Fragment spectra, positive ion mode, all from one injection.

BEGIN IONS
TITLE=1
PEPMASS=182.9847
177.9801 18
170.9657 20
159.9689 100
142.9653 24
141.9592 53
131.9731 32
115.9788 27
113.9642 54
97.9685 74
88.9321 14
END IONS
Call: Reads as inorganic or metal-containing ion. Elutes at 1.5 min.

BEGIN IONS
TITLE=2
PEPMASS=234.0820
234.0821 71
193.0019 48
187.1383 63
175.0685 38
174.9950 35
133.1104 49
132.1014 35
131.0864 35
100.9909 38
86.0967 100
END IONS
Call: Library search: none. Formula: undetermined. Elutes at 1.5 min.

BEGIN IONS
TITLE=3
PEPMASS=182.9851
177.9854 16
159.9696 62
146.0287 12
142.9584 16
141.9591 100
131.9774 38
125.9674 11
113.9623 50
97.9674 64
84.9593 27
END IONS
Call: Reads as inorganic or metal-containing ion. Elutes at 1.5 min.

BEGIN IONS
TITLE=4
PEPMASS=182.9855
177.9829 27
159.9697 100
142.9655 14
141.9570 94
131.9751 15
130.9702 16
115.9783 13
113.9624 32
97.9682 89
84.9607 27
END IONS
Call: Reads as inorganic or metal-containing ion. Elutes at 1.6 min.

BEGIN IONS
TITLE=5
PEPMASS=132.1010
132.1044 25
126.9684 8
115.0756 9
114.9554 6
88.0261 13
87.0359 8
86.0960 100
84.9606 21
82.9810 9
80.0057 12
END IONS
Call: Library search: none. Formula: undetermined. Precursor loses CH2O2 to 86.0960. Low-mass fragments fit 86.0960 C5H12N+. Elutes at 1.6 min.

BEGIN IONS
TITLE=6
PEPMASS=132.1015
132.1016 25 precursor
113.0594 4
86.0955 100 C5H12N+ loss of CH2O2
86.0484 5
84.9588 26
82.9578 6
END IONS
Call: Tentatively Leucine, CC(C)CC(N)C(=O)O or a related isomer (C6H13NO2, [M+H]+). Elutes at 1.6 min.
Chance of each structure for C6H13NO2 [M+H]+: Leucine, CC(C)CC(N)C(=O)O, p=0.62 | Isoleucine, CCC(C)C(N)C(=O)O, p=0.06 | something else, p=0.32

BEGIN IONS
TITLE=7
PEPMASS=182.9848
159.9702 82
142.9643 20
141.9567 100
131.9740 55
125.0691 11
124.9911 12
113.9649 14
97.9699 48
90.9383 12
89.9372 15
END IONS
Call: Reads as inorganic or metal-containing ion. Elutes at 1.6 min.

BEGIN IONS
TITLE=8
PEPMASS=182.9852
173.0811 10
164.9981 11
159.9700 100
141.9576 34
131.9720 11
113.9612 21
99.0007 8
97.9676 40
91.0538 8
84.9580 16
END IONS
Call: Reads as inorganic or metal-containing ion. Elutes at 1.7 min.

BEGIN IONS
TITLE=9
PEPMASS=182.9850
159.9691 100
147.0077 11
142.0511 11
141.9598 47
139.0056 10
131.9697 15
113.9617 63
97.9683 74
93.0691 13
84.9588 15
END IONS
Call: Reads as inorganic or metal-containing ion. Elutes at 1.7 min.

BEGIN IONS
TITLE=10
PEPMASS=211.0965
158.9653 9
151.0778 10
150.0636 13
149.0602 97 C9H9O2+ (piece *CCOC(=O)c1ccccc1)
139.1335 9
124.0364 8
106.0306 23
105.0336 100 C7H5O+ benzoyl
84.9604 9
77.0380 10 C6H5+ phenyl
END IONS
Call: [M+H]+ of C11H14O4, probably 2-(2-Hydroxyethoxy)ethyl benzoate, O=C(OCCOCCO)c1ccccc1. Class: Benzene and substituted derivatives. This scan alone may not settle the call. Elutes at 1.7 min.
Chance of each structure for C11H14O4 [M+H]+: 2-(2-Hydroxyethoxy)ethyl benzoate, O=C(OCCOCCO)c1ccccc1, p=0.77 | something else, p=0.23

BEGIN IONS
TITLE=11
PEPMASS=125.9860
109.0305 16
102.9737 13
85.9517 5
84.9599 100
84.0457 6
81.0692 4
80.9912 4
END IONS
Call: Probably not a sample metabolite as such: calcium adduct ion, CaC3H4NO2+. Elutes at 1.7 min.

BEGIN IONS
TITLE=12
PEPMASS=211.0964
203.0947 10
196.0604 10
194.1292 18
185.9765 12
164.0321 9
150.0513 9
149.0588 100 C9H9O2+ loss of C2H6O2
108.9962 11
105.0337 61 C7H5O+
99.0039 10
END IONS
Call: Likely formula C11H14O4 ([M+H]+, ion C11H15O4+). Elutes at 1.7 min.
Chance of each structure for C11H14O4 [M+H]+: 2-(2-Hydroxyethoxy)ethyl benzoate, O=C(OCCOCCO)c1ccccc1, p=0.49 | 2-(methoxymethoxy)ethyl benzoate, COCOCCOC(=O)c1ccccc1, p=0.05 | something else, p=0.46

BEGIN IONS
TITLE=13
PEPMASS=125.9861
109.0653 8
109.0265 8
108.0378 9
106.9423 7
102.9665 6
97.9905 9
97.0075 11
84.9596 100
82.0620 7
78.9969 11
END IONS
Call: Reads as inorganic or metal-containing ion. Elutes at 1.8 min.

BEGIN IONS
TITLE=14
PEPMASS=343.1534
247.9959 6
226.9192 5
202.8706 6
164.0818 13 C10H12O2+•
163.0746 100 C10H11O2+
149.0652 8
128.9833 5
119.0855 6 C9H11+
106.0353 6
105.0324 73 C7H5O+
END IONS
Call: Tentatively Di(propylene glycol) dibenzoate, CC(COCC(C)OC(=O)c1ccccc1)OC(=O)c1ccccc1 or a related isomer (C20H22O5, [M+H]+). This scan alone may not settle the call. Elutes at 1.8 min.
Chance of each structure for C20H22O5 [M+H]+: Di(propylene glycol) dibenzoate, CC(COCC(C)OC(=O)c1ccccc1)OC(=O)c1ccccc1, p=0.40 | 2-(2-benzoyloxypropoxy)propyl benzoate, CC(COC(=O)c1ccccc1)OCC(C)OC(=O)c1ccccc1, p=0.10 | 3-(3-benzoyloxypropoxy)propyl benzoate, O=C(OCCCOCCCOC(=O)c1ccccc1)c1ccccc1, p=0.07 | 3-(2-benzoyloxypropoxy)propyl benzoate, CC(COCCCOC(=O)c1ccccc1)OC(=O)c1ccccc1, p=0.03 | something else, p=0.40

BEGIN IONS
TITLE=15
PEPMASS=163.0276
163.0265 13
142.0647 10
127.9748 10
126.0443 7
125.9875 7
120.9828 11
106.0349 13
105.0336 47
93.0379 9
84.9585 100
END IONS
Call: Reads as inorganic or metal-containing ion. Elutes at 1.8 min.

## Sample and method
Species: Homo sapiens
Instrument: maXis
Treatment: antibiotic use within <6 months
Extract: 90% EtOH
Clinical group: born by C-section
Material: stool
Study: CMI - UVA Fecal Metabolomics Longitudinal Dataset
Tags: CMI, GNPS, Fecal, Metabolomics
Repository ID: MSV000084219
